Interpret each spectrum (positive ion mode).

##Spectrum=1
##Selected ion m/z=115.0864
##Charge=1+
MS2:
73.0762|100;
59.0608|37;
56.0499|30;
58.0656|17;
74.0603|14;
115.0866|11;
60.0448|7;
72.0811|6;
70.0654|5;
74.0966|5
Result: Peaks explained: 73.0762 C3H9N2+, 59.0608 C2H7N2+, 58.0656 C3H8N+, 56.0499 C3H6N+. C5H11N2O+; most likely C5H10N2O as [M+H]+. No structure assigned. (p = 0.89). Eluted at 424 s.
Possible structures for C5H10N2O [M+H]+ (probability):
  N-(1-aminopropylidene)acetamide, CCC(N)=NC(C)=O (10%)
  N-ethanimidoyl-N-methylacetamide, CC(=N)N(C)C(C)=O (5%)
  other (85%)

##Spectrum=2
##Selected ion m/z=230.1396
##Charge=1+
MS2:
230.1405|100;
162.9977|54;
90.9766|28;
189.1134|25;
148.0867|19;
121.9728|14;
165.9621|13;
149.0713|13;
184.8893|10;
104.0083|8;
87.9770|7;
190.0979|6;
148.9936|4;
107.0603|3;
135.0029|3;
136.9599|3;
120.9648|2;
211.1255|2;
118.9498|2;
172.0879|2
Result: Tentative composition C12H16N5+. A better scan would help confirm this. Eluted at 428 s.

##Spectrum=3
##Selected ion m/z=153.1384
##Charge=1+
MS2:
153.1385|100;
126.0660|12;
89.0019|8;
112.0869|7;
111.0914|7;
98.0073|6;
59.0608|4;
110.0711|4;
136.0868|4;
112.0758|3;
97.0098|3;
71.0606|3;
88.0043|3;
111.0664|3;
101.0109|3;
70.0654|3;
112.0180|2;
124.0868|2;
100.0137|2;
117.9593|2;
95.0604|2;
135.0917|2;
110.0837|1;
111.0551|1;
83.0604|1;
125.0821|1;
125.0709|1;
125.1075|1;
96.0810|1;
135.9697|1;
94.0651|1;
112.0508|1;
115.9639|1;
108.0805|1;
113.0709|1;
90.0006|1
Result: Tentative composition C9H17N2+. Eluted at 425 s.

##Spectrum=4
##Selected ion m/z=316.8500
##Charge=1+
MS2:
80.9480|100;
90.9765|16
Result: Likely inorganic or metal-containing ion. (p = 0.80). Eluted at 421 s.

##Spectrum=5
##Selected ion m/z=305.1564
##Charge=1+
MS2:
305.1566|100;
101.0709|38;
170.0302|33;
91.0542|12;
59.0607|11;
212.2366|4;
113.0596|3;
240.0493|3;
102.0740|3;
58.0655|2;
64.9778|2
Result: The ion is C12H26NaO7+. Another ion of the same compound would help confirm this. Eluted at 428 s.

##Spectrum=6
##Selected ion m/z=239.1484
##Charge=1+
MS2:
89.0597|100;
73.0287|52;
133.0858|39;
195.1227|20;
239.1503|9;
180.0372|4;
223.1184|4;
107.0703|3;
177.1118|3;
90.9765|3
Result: [M+H]+ of C10H22O6, probably pentaethylene glycol, OCCOCCOCCOCCOCCO. (p = 0.88). Eluted at 426 s.
Possible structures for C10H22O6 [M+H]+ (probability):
  pentaethylene glycol, OCCOCCOCCOCCOCCO (88%)
  other (12%)

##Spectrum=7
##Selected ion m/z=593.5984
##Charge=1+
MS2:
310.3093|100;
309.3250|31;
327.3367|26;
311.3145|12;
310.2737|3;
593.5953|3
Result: [M+H]+ of C38H76N2O2; probably CCCCCCCCCCCCCCCCCC(=O)NCCNC(=O)CCCCCCCCCCCCCCCCC or a near isomer. Likely class: Fatty Acyls. (p = 0.75). Eluted at 421 s.
Possible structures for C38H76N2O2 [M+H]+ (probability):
  CCCCCCCCCCCCCCCCCC(=O)NCCNC(=O)CCCCCCCCCCCCCCCCC (75%)
  other (25%)

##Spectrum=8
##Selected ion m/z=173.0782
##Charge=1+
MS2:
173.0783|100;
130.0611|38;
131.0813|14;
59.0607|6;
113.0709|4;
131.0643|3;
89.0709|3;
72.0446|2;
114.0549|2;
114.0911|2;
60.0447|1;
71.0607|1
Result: Low-mass fragments fit 131.0813 C5H11N2O2+, 113.0709 C5H9N2O+. Eluted at 429 s.

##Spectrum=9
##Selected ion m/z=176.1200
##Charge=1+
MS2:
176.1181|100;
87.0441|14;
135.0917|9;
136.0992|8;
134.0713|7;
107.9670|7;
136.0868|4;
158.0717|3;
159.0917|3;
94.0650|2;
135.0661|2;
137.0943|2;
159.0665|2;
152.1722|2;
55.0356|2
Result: Main product ions: 159.0917 C10H11N2+, 136.0868 C7H10N3+, 135.0917 C8H11N2+, 134.0713 C7H8N3+. Tentative composition C10H14N3+. Eluted at 425 s.

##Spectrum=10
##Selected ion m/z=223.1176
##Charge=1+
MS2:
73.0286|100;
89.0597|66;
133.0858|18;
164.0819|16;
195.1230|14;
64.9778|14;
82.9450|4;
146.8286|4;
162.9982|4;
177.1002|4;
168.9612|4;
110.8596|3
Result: Fragment formulas: 133.0858 C6H13O3+, 89.0597 C4H9O2+, 73.0286 C3H5O2+. Tentatively 2-[2-[2-(2-hydroxyethoxy)ethoxy]ethoxy]ethyl formate, O=COCCOCCOCCOCCO (C9H18O6, [M+H]+). (p = 0.53). Eluted at 429 s.
Possible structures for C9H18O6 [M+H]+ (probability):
  2-[2-[2-(2-hydroxyethoxy)ethoxy]ethoxy]ethyl formate, O=COCCOCCOCCOCCO (53%)
  other (47%)

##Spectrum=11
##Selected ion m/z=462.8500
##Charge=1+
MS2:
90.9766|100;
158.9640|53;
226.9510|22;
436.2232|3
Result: Likely salt cluster ion: C4H8O10Cl2Na6K+. (p = 0.87). Eluted at 424 s.

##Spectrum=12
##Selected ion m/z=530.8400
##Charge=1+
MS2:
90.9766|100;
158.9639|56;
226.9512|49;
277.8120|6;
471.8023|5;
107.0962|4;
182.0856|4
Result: Likely salt cluster ion: C5H9O12Cl2Na7K+. (p = 0.85). Eluted at 427 s.

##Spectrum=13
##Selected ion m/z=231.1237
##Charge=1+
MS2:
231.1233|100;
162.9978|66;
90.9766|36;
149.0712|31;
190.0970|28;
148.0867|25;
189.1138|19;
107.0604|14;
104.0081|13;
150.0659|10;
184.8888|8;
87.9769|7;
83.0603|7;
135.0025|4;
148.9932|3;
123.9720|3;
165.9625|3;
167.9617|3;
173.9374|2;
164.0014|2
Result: The ion is C12H15N4O+. A better scan would help confirm this. (p = 0.97). Eluted at 426 s.

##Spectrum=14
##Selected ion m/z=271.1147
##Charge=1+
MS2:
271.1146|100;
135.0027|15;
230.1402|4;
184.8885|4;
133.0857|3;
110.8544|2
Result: Likely inorganic or metal-containing ion. A better scan would help confirm this. (p = 0.78). Eluted at 423 s.

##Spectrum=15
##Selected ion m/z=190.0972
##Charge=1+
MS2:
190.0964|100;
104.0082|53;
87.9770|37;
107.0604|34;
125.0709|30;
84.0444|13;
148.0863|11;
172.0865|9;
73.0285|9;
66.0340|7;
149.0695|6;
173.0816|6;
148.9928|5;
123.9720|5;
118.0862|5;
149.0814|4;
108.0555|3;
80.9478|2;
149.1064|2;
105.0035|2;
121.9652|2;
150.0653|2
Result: Peaks explained: 125.0709 C6H9N2O+, 107.0604 C6H7N2+, 84.0444 C4H6NO+. Tentative composition C10H12N3O+. Eluted at 422 s.

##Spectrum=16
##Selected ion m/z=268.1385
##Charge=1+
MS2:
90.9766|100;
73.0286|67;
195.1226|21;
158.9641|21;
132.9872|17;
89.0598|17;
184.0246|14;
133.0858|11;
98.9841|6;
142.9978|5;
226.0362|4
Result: The ion is C10H22NO7+. A better scan would help confirm this. Much of the strong signal is not assigned to this ion. Eluted at 424 s.

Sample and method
Source given for the study: environmental samples
Instrument: Q Exactive
Preparation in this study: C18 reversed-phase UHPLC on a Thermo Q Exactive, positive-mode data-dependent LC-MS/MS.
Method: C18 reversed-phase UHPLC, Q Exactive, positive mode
Study: EMP 500 Metabolomics
Keywords: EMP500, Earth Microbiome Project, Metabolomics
